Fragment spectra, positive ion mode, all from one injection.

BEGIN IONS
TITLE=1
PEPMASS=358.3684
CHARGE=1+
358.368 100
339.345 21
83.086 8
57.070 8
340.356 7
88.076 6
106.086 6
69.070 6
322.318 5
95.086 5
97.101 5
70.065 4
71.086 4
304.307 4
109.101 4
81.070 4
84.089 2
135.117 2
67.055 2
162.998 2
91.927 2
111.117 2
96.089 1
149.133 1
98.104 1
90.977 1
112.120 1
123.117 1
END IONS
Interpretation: Ion formula probably C22H48NO2+. The call may need more than this one scan. Retention 336 s.
Assigned peaks: 358.368 precursor | 149.133 C11H17+ | 135.117 C10H15+ | 123.117 C9H15+ | 111.117 C8H15+ | 109.101 C8H13+ | 97.101 C7H13+ | 95.086 C7H11+ | 83.086 C6H11+ | 81.070 C6H9+ | 71.086 C5H11+ | 69.070 C5H9+ | 67.055 C5H7+ | 57.070 C4H9+

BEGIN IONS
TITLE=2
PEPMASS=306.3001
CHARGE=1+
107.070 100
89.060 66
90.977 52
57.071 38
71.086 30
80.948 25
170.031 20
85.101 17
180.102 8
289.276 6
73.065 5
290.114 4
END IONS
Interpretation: [M+NH4]+ of C17H36O3; a weak lead is 2-(2-tridecoxyethoxy)ethanol, CCCCCCCCCCCCCOCCOCCO or something close to it. Retention 337 s.
Ranked candidates for C17H36O3 [M+NH4]+: 2-(2-tridecoxyethoxy)ethanol, CCCCCCCCCCCCCOCCOCCO: 62% | other: 38%
Assigned peaks: 107.070 C4H11O3+ | 85.101 C6H13+ | 73.065 C4H9O+ | 71.086 C5H11+ | 57.071 C4H9+

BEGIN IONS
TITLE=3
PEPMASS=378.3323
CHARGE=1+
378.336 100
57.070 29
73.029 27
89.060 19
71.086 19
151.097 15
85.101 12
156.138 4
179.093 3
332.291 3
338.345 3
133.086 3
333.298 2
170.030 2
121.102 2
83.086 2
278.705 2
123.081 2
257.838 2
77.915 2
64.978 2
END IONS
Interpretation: Neutral losses: C2H6O to 332.291. By mass alone: 156.138 C9H18NO+, 133.086 C6H13O3+, 123.081 C8H11O+, 121.102 C9H13+, 89.060 C4H9O2+, 85.101 C6H13+, 83.086 C6H11+, 73.029 C3H5O2+, 71.086 C5H11+, 57.070 C4H9+. Commonly read as 89.060 (polyethylene glycol unit), though other structures fit. Retention 339 s.

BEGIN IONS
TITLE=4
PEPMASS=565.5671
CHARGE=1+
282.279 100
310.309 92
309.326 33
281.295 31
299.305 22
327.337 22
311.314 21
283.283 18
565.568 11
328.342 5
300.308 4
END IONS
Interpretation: Likely N-[2-(hexadecanoylamino)ethyl]octadecanamide, CCCCCCCCCCCCCCCCCC(=O)NCCNC(=O)CCCCCCCCCCCCCCC or a close isomer (C36H72N2O2, [M+H]+). Likely class: Fatty Acyls. Retention 338 s.
Ranked candidates for C36H72N2O2 [M+H]+: N-[2-(hexadecanoylamino)ethyl]octadecanamide, CCCCCCCCCCCCCCCCCC(=O)NCCNC(=O)CCCCCCCCCCCCCCC: 73% | other: 27%
Assigned peaks: 565.568 precursor | 327.337 C20H43N2O+ | 310.309 C20H40NO+ | 309.326 C20H41N2+ | 299.305 C18H39N2O+ | 282.279 C18H36NO+ | 281.295 C18H37N2+

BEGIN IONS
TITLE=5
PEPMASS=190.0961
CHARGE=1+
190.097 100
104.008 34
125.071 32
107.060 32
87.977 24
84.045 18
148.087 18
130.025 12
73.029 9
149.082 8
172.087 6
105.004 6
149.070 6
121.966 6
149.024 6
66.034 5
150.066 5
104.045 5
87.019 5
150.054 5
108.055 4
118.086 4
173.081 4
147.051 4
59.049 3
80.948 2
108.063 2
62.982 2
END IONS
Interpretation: By mass alone: 148.087 C8H10N3+, 125.071 C6H9N2O+, 118.086 C5H12NO2+, 108.055 C5H6N3+, 107.060 C6H7N2+, 84.045 C4H6NO+, 66.034 C4H4N+, 59.049 C3H7O+. Commonly read as 84.045 (glutamate or glutamine fragment), though other structures fit. Retention 337 s.

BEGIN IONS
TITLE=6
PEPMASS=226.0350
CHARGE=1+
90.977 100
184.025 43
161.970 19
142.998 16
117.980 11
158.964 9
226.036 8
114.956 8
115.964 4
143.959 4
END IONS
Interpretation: Reads as inorganic or metal-containing ion. Retention 336 s.

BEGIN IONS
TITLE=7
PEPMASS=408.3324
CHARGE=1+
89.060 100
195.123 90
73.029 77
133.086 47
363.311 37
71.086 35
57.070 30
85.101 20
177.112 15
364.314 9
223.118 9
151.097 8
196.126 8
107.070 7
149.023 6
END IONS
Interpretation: Likely 2-[2-[2-(2-dodecoxyethoxy)ethoxy]ethoxy]ethyl formate, CCCCCCCCCCCCOCCOCCOCCOCCOC=O or a close isomer (C21H42O6, [M+NH4]+). Likely class: Carboxylic acids and derivatives. Retention 339 s.
Ranked candidates for C21H42O6 [M+NH4]+: 2-[2-[2-(2-dodecoxyethoxy)ethoxy]ethoxy]ethyl formate, CCCCCCCCCCCCOCCOCCOCCOCCOC=O: 70% | other: 30%
Assigned peaks: 363.311 C20H43O5+ (CH3NO lost) | 223.118 C9H19O6+ | 195.123 C8H19O5+ | 151.097 C6H15O4+ | 107.070 C4H11O3+ | 85.101 C6H13+ | 73.029 C3H5O2+ | 71.086 C5H11+ | 57.070 C4H9+

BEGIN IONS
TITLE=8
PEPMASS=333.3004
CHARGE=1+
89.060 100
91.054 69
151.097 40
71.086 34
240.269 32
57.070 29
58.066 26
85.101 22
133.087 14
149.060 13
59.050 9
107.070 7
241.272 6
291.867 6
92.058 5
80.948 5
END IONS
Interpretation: [M+H]+ of C19H40O4; a weak lead is 2-[2-(2-tridecoxyethoxy)ethoxy]ethanol, CCCCCCCCCCCCCOCCOCCOCCO or something close to it. Likely class: Organooxygen compounds. Retention 337 s.
Ranked candidates for C19H40O4 [M+H]+: 2-[2-(2-tridecoxyethoxy)ethoxy]ethanol, CCCCCCCCCCCCCOCCOCCOCCO: 55% | 2-[2-[2-(11-methyldodecoxy)ethoxy]ethoxy]ethanol, CC(C)CCCCCCCCCCOCCOCCOCCO: 6% | other: 39%
Assigned peaks: 151.097 C6H15O4+ | 107.070 C4H11O3+ | 91.054 C7H7+ | 85.101 C6H13+ | 71.086 C5H11+ | 59.050 C3H7O+ | 57.070 C4H9+

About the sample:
MS platform: Q Exactive
This injection: material: water; run type: medium control
Title: ONR RatStudy
